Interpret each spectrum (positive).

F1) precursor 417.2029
**+++, 30-100%** 150.092 [C9H12NO+], 232.097 [C13H14NO3+], 292.119 [C15H18NO5+], 357.182 [C20H25N2O4+ loss of C2H4O2]
**++, 5-30%** 126.092 [C7H12NO+], 166.087 [C9H12NO2+], 168.102 [C9H14NO2+], 274.108 [C15H16NO4+], 275.176 [C16H23N2O2+], 417.203 [precursor]
**+, 0-5%** 107.050, 399.192
Call: Best ion formula, uncertain: C22H29N2O6+. Estimated probability 0.56. Collision energy 25.

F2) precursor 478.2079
**+++, 30-100%** 302.176 [C18H24NO3+]
**+, 0-5%** 86.097, 309.160, 335.140
Call: Best ion formula, uncertain: C24H32NO9+. Estimated probability 0.86. Collision energy 25.

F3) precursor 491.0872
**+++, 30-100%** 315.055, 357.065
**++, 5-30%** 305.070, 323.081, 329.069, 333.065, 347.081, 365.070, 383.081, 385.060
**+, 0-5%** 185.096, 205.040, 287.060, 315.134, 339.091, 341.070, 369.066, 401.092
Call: Mass differences fit C6H8O6 to 315.055. Candidate ion formulas, none certain: C20H19N4O9S+, score 0.19. Collision energy 25.

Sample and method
Organism listed for the study: Homo sapiens
Dataset: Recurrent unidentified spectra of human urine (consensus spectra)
